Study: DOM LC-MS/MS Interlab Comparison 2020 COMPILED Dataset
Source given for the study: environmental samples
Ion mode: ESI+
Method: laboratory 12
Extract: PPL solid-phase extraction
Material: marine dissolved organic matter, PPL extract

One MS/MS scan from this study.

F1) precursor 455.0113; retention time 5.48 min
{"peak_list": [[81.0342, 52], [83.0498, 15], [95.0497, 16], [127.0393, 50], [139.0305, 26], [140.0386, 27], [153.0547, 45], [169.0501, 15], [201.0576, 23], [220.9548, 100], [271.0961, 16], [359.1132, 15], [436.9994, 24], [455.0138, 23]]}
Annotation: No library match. No confident formula. By mass alone: 169.0501 C8H9O4+, 127.0393 C6H7O3+, 95.0497 C6H7O+, 83.0498 C5H7O+, 81.0342 C5H5O+.
